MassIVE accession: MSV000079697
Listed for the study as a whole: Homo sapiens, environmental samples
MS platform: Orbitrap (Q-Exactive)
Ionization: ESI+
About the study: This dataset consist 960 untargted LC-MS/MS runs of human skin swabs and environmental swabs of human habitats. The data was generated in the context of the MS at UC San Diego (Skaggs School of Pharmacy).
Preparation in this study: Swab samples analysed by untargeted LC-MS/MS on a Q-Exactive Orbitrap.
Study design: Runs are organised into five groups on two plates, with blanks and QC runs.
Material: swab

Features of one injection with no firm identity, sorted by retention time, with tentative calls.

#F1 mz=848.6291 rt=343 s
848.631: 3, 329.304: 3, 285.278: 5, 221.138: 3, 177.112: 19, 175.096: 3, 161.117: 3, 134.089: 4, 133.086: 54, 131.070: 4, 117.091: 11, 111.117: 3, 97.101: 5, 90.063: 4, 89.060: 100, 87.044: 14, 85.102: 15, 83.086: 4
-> C42H90NO15+; most likely C42H86O15 as [M+NH4]+. No structure assigned.
Ranked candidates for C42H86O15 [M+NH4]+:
CCCCCCCCCCCCCCOCCOCCOCCOCCOCCOCCOCCOCCOCCOCCOCCOCCOCCOCCO, p=0.47
something else, p=0.53
Fragment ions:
m/z 848.631 C42H90NO15+ precursor
m/z 285.278 C18H37O2+
m/z 177.112 C8H17O4+
m/z 133.086 C6H13O3+
m/z 117.091 C6H13O2+
m/z 97.101 C7H13+
m/z 89.060 C4H9O2+
m/z 87.044 C4H7O2+
m/z 85.102 C6H13+

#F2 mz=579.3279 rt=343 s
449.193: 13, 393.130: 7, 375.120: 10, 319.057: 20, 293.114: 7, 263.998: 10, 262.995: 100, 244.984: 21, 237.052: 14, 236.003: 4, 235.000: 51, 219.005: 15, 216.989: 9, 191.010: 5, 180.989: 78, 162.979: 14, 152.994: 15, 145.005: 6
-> Best ion formula, uncertain: C28H52O10P+.
Fragment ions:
m/z 449.193 C20H34O9P+
m/z 393.130 C16H26O9P+
m/z 293.114 C12H22O6P+
m/z 262.995 C8H8O8P+
m/z 244.984 C8H6O7P+
m/z 237.052 C8H14O6P+
m/z 235.000 C7H8O7P+
m/z 219.005 C7H8O6P+
m/z 216.989 C7H6O6P+
m/z 191.010 C6H8O5P+
m/z 180.989 C4H6O6P+
m/z 162.979 C4H4O5P+
m/z 152.994 C3H6O5P+
m/z 145.005 C5H6O3P+

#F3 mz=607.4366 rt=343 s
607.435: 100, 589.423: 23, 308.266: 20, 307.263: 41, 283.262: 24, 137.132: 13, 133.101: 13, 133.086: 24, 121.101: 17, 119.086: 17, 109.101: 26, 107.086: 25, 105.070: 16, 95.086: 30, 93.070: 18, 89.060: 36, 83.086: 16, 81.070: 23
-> Low-mass fragments fit 137.132 C10H17+, 133.101 C10H13+, 133.086 C6H13O3+, 121.101 C9H13+, 119.086 C9H11+, 109.101 C8H13+, 107.086 C8H11+, 105.070 C8H9+, 95.086 C7H11+, 93.070 C7H9+, 89.060 C4H9O2+, 83.086 C6H11+, 81.070 C6H9+.

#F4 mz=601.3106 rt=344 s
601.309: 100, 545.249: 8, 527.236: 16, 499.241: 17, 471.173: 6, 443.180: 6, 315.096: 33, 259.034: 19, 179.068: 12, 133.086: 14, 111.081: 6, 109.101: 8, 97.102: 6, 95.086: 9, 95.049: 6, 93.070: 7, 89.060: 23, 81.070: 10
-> C28H51NaO10P+; most likely C28H51O10P as [M+Na]+. No structure assigned. A better scan would help confirm this.
Fragment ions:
m/z 601.309 C28H51NaO10P+ precursor
m/z 545.249 C24H43NaO10P+
m/z 527.236 C24H41NaO9P+
m/z 499.241 C23H41NaO8P+
m/z 443.180 C19H33NaO8P+
m/z 315.096 C12H21NaO6P+
m/z 259.034 C8H13NaO6P+
m/z 179.068 C8H12NaO3+
m/z 133.086 C6H13O3+
m/z 111.081 C7H11O+
m/z 109.101 C8H13+
m/z 97.102 C7H13+
m/z 95.086 C7H11+
m/z 95.049 C6H7O+
m/z 93.070 C7H9+
m/z 89.060 C4H9O2+
m/z 81.070 C6H9+

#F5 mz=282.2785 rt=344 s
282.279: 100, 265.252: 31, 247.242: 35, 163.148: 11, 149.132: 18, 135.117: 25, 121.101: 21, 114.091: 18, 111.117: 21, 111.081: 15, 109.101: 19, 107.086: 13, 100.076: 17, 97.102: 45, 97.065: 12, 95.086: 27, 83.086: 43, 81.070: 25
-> Tentatively the lipid FA 18:1 amide (C18H35NO, [M+H]+).
Fragment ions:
m/z 282.279 C18H36NO+ precursor
m/z 265.252 C18H33O+
m/z 247.242 C18H31+
m/z 149.132 C11H17+
m/z 135.117 C10H15+
m/z 121.101 C9H13+
m/z 114.091 C6H12NO+
m/z 111.117 C8H15+
m/z 111.081 C7H11O+
m/z 109.101 C8H13+
m/z 107.086 C8H11+
m/z 100.076 C5H10NO+
m/z 97.102 C7H13+
m/z 97.065 C6H9O+
m/z 95.086 C7H11+
m/z 83.086 C6H11+
m/z 81.070 C6H9+

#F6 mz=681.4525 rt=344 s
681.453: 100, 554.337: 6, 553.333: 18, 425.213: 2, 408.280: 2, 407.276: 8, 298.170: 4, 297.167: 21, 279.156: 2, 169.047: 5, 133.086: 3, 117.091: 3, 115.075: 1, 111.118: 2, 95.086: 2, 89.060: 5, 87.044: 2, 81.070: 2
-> Tentatively CCCCCCCCCCCCc1ccc(OCCOCCOCCOCCOCCOCCOCCOCCOCCO)cc1 or a related isomer (C36H66O10, [M+Na]+). This ion alone may not settle the call.
Fragment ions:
m/z 681.453 C36H66NaO10+ precursor
m/z 553.333 C28H50NaO9+
m/z 425.213 C20H34NaO8+
m/z 407.276 C22H40NaO5+
m/z 297.167 C14H26NaO5+
m/z 279.156 C14H24NaO4+
m/z 169.047 C6H10NaO4+
m/z 117.091 C6H13O2+
m/z 115.075 C6H11O2+
m/z 95.086 C7H11+
m/z 87.044 C4H7O2+
m/z 81.070 C6H9+

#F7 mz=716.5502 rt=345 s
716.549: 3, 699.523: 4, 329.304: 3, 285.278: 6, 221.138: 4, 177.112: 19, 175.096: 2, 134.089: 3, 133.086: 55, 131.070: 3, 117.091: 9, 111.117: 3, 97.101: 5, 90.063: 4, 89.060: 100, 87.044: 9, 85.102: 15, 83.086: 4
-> Tentatively CCCCCCCCCCCCCCOCCOCCOCCOCCOCCOCCOCCOCCOCCOCCOCCO or a related isomer (C36H74O12, [M+NH4]+). Class: Organooxygen compounds.
Ranked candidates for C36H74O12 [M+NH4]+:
CCCCCCCCCCCCCCOCCOCCOCCOCCOCCOCCOCCOCCOCCOCCOCCO, p=0.69
something else, p=0.31
Fragment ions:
m/z 716.549 C36H78NO12+ precursor
m/z 285.278 C18H37O2+
m/z 177.112 C8H17O4+
m/z 133.086 C6H13O3+
m/z 117.091 C6H13O2+
m/z 97.101 C7H13+
m/z 89.060 C4H9O2+
m/z 87.044 C4H7O2+
m/z 85.102 C6H13+
m/z 83.086 C6H11+

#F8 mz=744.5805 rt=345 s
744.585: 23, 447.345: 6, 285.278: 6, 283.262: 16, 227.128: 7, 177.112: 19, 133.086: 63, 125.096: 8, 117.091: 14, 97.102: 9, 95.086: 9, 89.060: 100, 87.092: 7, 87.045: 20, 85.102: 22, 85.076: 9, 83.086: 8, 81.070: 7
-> Best ion formula, uncertain: C38H82NO12+. This ion alone may not settle the call.
Fragment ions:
m/z 744.585 C38H82NO12+ precursor
m/z 285.278 C18H37O2+
m/z 283.262 C18H35O2+
m/z 227.128 C12H19O4+
m/z 177.112 C8H17O4+
m/z 133.086 C6H13O3+
m/z 117.091 C6H13O2+
m/z 97.102 C7H13+
m/z 95.086 C7H11+
m/z 89.060 C4H9O2+
m/z 87.045 C4H7O2+
m/z 85.102 C6H13+
m/z 83.086 C6H11+
m/z 81.070 C6H9+

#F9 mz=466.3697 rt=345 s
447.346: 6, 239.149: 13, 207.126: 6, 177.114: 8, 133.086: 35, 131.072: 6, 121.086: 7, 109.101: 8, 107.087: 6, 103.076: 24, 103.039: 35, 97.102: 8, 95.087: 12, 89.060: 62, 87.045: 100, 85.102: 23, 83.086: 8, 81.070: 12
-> Low-mass fragments fit 133.086 C6H13O3+, 121.086 C5H13O3+, 109.101 C8H13+, 103.076 C5H11O2+, 103.039 C4H7O3+, 97.102 C7H13+, 89.060 C4H9O2+, 87.045 C4H7O2+, 85.102 C6H13+, 83.086 C6H11+, 81.070 C6H9+.

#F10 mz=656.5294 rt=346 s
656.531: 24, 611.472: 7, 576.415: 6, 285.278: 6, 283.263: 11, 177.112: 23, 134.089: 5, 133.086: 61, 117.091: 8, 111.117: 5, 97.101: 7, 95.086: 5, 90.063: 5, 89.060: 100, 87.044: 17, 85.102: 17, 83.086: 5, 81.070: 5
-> Tentatively CCCCCCCCCCCCCCCCOCCOCCOCCOCCOCCOCCOCCOCCOCCO or a related isomer (C34H70O10, [M+NH4]+).
Ranked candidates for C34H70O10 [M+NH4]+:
CCCCCCCCCCCCCCCCOCCOCCOCCOCCOCCOCCOCCOCCOCCO, p=0.63
something else, p=0.37
Fragment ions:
m/z 656.531 C34H74NO10+ precursor
m/z 611.472 C32H67O10+
m/z 285.278 C18H37O2+
m/z 283.263 C18H35O2+
m/z 117.091 C6H13O2+
m/z 111.117 C8H15+
m/z 97.101 C7H13+
m/z 95.086 C7H11+
m/z 87.044 C4H7O2+
m/z 85.102 C6H13+
m/z 83.086 C6H11+
m/z 81.070 C6H9+

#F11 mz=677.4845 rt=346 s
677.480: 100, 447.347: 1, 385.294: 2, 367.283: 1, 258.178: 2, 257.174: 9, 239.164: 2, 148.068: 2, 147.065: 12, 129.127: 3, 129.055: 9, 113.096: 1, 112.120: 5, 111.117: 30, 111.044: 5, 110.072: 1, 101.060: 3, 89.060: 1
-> Low-mass fragments fit 129.127 C8H17O+, 129.055 C6H9O3+, 111.117 C8H15+, 111.044 C6H7O2+, 101.060 C5H9O2+.

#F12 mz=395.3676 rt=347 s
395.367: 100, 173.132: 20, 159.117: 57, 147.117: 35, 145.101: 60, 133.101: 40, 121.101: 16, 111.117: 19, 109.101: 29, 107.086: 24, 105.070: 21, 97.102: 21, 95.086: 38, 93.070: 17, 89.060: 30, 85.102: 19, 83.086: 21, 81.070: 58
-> Best ion formula, uncertain: C29H47+.
Ranked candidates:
Ikshusterol, CCC(CCC(C)C1CCC2C3C(O)C=C4CC(O)CCC4(C)C3CCC12C)C(C)C as [M+H-2H2O]+, p=0.19
Stigmast-4-ene-3,6-diol, CCC(CCC(C)C1CCC2C3CC(O)C4=CC(O)CCC4(C)C3CCC12C)C(C)C as [M+H-2H2O]+, p=0.04
CCC(CCC(C)C1CCC2C3C=CC4=CC=CCC4(C)C3CCC12C)C(C)C as [M+H]+, p=0.04
something else, p=0.73
Fragment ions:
m/z 395.367 C29H47+ precursor
m/z 173.132 C13H17+
m/z 159.117 C12H15+
m/z 147.117 C11H15+
m/z 145.101 C11H13+
m/z 133.101 C10H13+
m/z 121.101 C9H13+
m/z 111.117 C8H15+
m/z 109.101 C8H13+
m/z 107.086 C8H11+
m/z 105.070 C8H9+
m/z 97.102 C7H13+
m/z 95.086 C7H11+
m/z 93.070 C7H9+
m/z 85.102 C6H13+
m/z 83.086 C6H11+
m/z 81.070 C6H9+

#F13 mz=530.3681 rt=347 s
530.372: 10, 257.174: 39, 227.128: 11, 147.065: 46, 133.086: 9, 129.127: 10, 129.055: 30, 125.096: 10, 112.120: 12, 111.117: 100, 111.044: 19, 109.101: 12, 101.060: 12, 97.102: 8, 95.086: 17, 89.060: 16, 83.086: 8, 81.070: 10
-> Best ion formula, uncertain: C28H52NO8+.
Fragment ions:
m/z 530.372 C28H52NO8+ precursor
m/z 257.174 C14H25O4+
m/z 227.128 C12H19O4+
m/z 147.065 C6H11O4+
m/z 129.127 C8H17O+
m/z 129.055 C6H9O3+
m/z 111.117 C8H15+
m/z 111.044 C6H7O2+
m/z 109.101 C8H13+
m/z 101.060 C5H9O2+
m/z 97.102 C7H13+
m/z 95.086 C7H11+
m/z 83.086 C6H11+
m/z 81.070 C6H9+

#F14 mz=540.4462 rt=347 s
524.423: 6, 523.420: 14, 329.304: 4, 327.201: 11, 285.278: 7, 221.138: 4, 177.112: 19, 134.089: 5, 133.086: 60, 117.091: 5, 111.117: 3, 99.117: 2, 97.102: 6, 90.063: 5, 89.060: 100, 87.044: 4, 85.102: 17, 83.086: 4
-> Tentatively CCCCCCCCCCCCCCOCCOCCOCCOCCOCCOCCOCCO or a related isomer (C28H58O8, [M+NH4]+).
Ranked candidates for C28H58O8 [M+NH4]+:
CCCCCCCCCCCCCCOCCOCCOCCOCCOCCOCCOCCO, p=0.53
something else, p=0.47
Fragment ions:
m/z 523.420 C28H59O8+
m/z 327.201 C14H31O8+
m/z 285.278 C18H37O2+
m/z 117.091 C6H13O2+
m/z 97.102 C7H13+
m/z 85.102 C6H13+
m/z 83.086 C6H11+

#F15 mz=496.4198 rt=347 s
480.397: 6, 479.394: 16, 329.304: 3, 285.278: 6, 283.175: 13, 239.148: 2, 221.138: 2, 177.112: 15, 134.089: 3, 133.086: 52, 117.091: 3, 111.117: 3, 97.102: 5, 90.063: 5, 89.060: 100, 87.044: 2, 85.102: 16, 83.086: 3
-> Tentatively 3,6,9,12,15,18-Hexaoxadotriacontan-1-ol, CCCCCCCCCCCCCCOCCOCCOCCOCCOCCOCCO or a related isomer (C26H54O7, [M+NH4]+).
Ranked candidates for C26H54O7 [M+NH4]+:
3,6,9,12,15,18-Hexaoxadotriacontan-1-ol, CCCCCCCCCCCCCCOCCOCCOCCOCCOCCOCCO, p=0.59
something else, p=0.41
Fragment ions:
m/z 479.394 C26H55O7+
m/z 283.175 C12H27O7+
m/z 97.102 C7H13+
m/z 85.102 C6H13+
